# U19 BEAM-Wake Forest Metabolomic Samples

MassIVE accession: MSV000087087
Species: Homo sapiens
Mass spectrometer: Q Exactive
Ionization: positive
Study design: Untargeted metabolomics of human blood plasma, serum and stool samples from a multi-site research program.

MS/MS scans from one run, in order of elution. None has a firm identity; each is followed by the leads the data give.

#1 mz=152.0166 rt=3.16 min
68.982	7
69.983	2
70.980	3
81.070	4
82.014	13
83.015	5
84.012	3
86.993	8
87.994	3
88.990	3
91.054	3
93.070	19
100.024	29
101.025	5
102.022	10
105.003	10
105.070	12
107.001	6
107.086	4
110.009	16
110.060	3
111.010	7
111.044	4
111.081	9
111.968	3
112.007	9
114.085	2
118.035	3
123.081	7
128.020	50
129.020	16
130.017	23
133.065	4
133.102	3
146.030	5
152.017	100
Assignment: No formula scored well. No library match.

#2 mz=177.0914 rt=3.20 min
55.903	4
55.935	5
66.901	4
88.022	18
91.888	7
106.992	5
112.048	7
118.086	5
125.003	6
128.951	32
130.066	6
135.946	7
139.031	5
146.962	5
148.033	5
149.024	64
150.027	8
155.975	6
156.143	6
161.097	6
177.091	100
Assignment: Ion formula probably C11H13O2+. Possibly formed in the source. Much of the strong signal is not assigned to this ion.

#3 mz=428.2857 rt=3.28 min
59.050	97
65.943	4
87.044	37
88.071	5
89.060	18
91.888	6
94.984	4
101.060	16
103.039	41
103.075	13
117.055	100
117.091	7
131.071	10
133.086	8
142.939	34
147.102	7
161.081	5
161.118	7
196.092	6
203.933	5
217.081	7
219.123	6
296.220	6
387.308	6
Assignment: Ion C19H42NO9+, likely [M+NH4]+ of C19H38O9; structure open. Class: Carboxylic acids and derivatives. A better scan would help confirm this.
Annotated peaks: 59.050 C3H7O+; 87.044 C4H7O2+; 89.060 C4H9O2+; 101.060 C5H9O2+; 103.039 C4H7O3+; 103.075 C5H11O2+; 117.055 C5H9O3+; 117.091 C6H13O2+; 131.071 C6H11O3+; 133.086 C6H13O3+; 147.102 C7H15O3+; 161.081 C7H13O4+; 161.118 C8H17O3+; 219.123 C10H19O5+
Ranked candidates: COCCOCCOCCOCCOCCOCCOCC(=O)OC(C)(C)C as [M+NH4]+, p=0.27; COCCOCCOCCOCCOCCOCCOCCOCCOCCN as [M+H]+, p=0.03; CCCCOCCOCCOCCOCCOCCOCCOCC(=O)OC as [M+NH4]+, p=0.03; none of these, p=0.67

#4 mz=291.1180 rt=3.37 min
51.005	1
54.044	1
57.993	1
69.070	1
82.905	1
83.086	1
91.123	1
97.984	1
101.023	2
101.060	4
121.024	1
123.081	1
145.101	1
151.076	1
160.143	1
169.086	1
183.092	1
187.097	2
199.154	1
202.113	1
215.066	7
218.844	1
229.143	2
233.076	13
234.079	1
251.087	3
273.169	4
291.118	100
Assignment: Small ions: 151.076 C9H11O2+, 123.081 C8H11O+, 101.060 C5H9O2+, 101.023 C4H5O3+, 83.086 C6H11+, 69.070 C5H9+. No formula scored well. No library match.

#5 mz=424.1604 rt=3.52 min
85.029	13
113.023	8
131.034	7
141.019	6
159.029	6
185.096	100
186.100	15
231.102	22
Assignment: [M+NH4]+ of C20H22O9; a weak lead is Naproxen Glucuronide, COc1ccc2cc(C(C)C(=O)OC3OC(C(=O)O)C(O)C(O)C3O)ccc2c1 or something close to it. Class: Organooxygen compounds.
Annotated peaks: 85.029 C4H5O2+; 113.023 C5H5O3+; 131.034 C5H7O4+; 141.019 C6H5O4+; 159.029 C6H7O5+; 185.096 C13H13O+; 231.102 C14H15O3+
Ranked candidates for C20H22O9 [M+NH4]+: Naproxen Glucuronide, COc1ccc2cc(C(C)C(=O)OC3OC(C(=O)O)C(O)C(O)C3O)ccc2c1, p=0.67; none of these, p=0.33

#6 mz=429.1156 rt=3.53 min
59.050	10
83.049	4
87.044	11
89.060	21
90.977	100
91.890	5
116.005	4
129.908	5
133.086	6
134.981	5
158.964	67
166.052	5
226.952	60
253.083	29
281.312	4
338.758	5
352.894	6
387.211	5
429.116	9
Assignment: Composition C20H22NaO9+; not identified further. A better scan would help confirm this. Much of the strong signal is not assigned to this ion.

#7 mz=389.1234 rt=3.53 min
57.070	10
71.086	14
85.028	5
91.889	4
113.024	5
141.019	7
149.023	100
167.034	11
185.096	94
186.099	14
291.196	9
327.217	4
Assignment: [M+H-H2O]+ of C20H22O9; a weak lead is Naproxen Glucuronide, COc1ccc2cc(C(C)C(=O)OC3OC(C(=O)O)C(O)C(O)C3O)ccc2c1 or something close to it.
Annotated peaks: 57.070 C4H9+; 71.086 C5H11+; 85.028 C4H5O2+; 113.024 C5H5O3+; 141.019 C6H5O4+; 149.023 C8H5O3+; 167.034 C8H7O4+; 185.096 C13H13O+
Ranked candidates: Naproxen Glucuronide, COc1ccc2cc(C(C)C(=O)OC3OC(C(=O)O)C(O)C(O)C3O)ccc2c1 as [M+H-H2O]+, p=0.52; COc1ccc2cc(C(C)C(=O)OCC(O)C3OC(=O)C(O)C3=O)ccc2c1 as [M+H]+, p=0.07; COc1cccc2cc(C(C)C(=O)OC3OC(C(=O)O)C(O)C(O)C3O)ccc12 as [M+H-H2O]+, p=0.06; COc1ccc2cc(C(C)C(=O)OC3C(C(=O)O)OC(O)C(O)C3O)ccc2c1 as [M+H-H2O]+, p=0.03; none of these, p=0.32

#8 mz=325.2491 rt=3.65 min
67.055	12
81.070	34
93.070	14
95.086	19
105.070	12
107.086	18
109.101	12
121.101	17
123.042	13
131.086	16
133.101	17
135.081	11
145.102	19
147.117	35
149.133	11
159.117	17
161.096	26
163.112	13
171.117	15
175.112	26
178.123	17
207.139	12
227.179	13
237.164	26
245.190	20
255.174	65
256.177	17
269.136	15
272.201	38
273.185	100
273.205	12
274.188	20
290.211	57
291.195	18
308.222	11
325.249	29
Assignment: Ion formula probably C18H33N2O3+. This ion alone may not settle the call.
Annotated peaks: 67.055 C5H7+; 81.070 C6H9+; 93.070 C7H9+; 95.086 C7H11+; 105.070 C8H9+; 107.086 C8H11+; 109.101 C8H13+; 121.101 C9H13+; 131.086 C10H11+; 133.101 C10H13+; 135.081 C9H11O+; 145.102 C11H13+; 147.117 C11H15+; 149.133 C11H17+; 159.117 C12H15+; 161.096 C11H13O+; 163.112 C11H15O+; 171.117 C13H15+; 175.112 C12H15O+; 178.123 C11H16NO+; 207.139 C13H19O2+; 227.179 C17H23+; 245.190 C17H25O+; 272.201 C18H26NO+; 290.211 C18H28NO2+; 308.222 C18H30NO3+; 325.249 C18H33N2O3+ (precursor)

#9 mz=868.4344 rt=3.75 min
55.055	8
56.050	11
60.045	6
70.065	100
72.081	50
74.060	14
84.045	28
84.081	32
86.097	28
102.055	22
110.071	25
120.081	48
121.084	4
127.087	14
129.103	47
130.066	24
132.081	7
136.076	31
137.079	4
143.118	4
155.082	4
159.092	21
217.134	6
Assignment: Small ions: 159.092 C10H11N2+, 136.076 C8H10NO+, 132.081 C9H10N+, 130.066 C9H8N+, 129.103 C6H13N2O+, 127.087 C6H11N2O+, 120.081 C8H10N+, 110.071 C5H8N3+, 102.055 C4H8NO2+, 86.097 C5H12N+, 84.081 C5H10N+, 84.045 C4H6NO+, 74.060 C3H8NO+, 72.081 C4H10N+, 70.065 C4H8N+, 60.045 C2H6NO+, 56.050 C3H6N+, 55.055 C4H7+. No formula scored well. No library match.

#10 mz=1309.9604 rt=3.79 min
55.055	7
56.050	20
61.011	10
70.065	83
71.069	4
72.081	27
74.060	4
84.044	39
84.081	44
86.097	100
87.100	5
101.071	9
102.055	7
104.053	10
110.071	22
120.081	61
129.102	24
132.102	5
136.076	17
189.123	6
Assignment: Small ions: 136.076 C8H10NO+, 129.102 C6H13N2O+, 120.081 C8H10N+, 110.071 C5H8N3+, 102.055 C4H8NO2+, 101.071 C4H9N2O+, 86.097 C5H12N+, 84.081 C5H10N+, 84.044 C4H6NO+, 72.081 C4H10N+, 70.065 C4H8N+, 56.050 C3H6N+, 55.055 C4H7+. No formula scored well. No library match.

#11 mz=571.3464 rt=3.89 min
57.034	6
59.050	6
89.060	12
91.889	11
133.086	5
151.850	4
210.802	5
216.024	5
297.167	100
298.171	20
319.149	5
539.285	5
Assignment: Ion C28H52NaO10+, likely [2M+Na]+ of C14H26O5; structure open. This ion alone may not settle the call.
Annotated peaks: 57.034 C3H5O+; 59.050 C3H7O+; 89.060 C4H9O2+; 133.086 C6H13O3+; 297.167 C14H26NaO5+

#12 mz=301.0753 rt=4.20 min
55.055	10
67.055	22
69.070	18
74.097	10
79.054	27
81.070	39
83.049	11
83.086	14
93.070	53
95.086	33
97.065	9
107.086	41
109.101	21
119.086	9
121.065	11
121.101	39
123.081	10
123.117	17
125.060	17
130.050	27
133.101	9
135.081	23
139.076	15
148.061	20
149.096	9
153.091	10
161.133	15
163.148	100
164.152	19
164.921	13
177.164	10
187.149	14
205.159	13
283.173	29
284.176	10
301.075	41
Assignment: Ion formula probably C18H15NaOP+. This ion alone may not settle the call.

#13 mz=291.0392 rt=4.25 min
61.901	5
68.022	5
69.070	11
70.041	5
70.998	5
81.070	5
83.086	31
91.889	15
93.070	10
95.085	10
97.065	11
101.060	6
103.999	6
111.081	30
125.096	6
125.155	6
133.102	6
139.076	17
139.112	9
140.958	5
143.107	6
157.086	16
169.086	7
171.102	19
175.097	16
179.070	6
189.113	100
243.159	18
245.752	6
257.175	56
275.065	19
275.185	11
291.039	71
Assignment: Small ions: 139.076 C8H11O2+, 111.081 C7H11O+, 101.060 C5H9O2+, 97.065 C6H9O+, 83.086 C6H11+, 81.070 C6H9+, 69.070 C5H9+. No formula scored well. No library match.

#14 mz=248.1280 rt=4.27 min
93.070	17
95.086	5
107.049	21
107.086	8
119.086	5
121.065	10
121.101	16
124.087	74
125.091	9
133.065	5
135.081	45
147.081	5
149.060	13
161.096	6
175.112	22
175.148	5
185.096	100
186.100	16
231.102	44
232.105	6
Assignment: Ion formula probably C14H18NO3+.
Annotated peaks: 93.070 C7H9+; 95.086 C7H11+; 107.049 C7H7O+; 107.086 C8H11+; 119.086 C9H11+; 121.065 C8H9O+; 121.101 C9H13+; 133.065 C9H9O+; 135.081 C9H11O+; 147.081 C10H11O+; 149.060 C9H9O2+; 161.096 C11H13O+; 175.112 C12H15O+; 185.096 C13H13O+; 231.102 C14H15O3+

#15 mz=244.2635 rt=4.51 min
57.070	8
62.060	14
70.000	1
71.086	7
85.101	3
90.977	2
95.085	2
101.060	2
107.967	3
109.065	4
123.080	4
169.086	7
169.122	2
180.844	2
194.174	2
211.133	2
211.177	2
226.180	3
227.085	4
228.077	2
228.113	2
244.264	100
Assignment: Ion C15H34NO+, likely [M+H]+ of C15H33NO; structure open.

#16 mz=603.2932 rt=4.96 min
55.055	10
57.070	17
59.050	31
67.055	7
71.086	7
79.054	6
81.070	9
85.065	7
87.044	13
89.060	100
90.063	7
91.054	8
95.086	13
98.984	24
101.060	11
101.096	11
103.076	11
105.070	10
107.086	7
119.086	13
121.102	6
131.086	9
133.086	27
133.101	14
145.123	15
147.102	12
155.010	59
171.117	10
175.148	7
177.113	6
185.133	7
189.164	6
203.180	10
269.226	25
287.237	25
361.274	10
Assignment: Ion formula probably C29H48O11P+. This ion alone may not settle the call.
Annotated peaks: 55.055 C4H7+; 57.070 C4H9+; 59.050 C3H7O+; 67.055 C5H7+; 71.086 C5H11+; 79.054 C6H7+; 81.070 C6H9+; 85.065 C5H9O+; 87.044 C4H7O2+; 89.060 C4H9O2+; 91.054 C7H7+; 95.086 C7H11+; 98.984 H4O4P+; 101.060 C5H9O2+; 101.096 C6H13O+; 103.076 C5H11O2+; 105.070 C8H9+; 107.086 C8H11+; 119.086 C9H11+; 121.102 C9H13+; 131.086 C10H11+; 133.086 C6H13O3+; 133.101 C10H13+; 145.123 C8H17O2+; 147.102 C7H15O3+; 155.010 C3H8O5P+; 171.117 C13H15+; 175.148 C13H19+; 177.113 C8H17O4+; 185.133 C14H17+; 189.164 C14H21+; 203.180 C15H23+; 269.226 C20H29+; 287.237 C20H31O+; 361.274 C23H37O3+
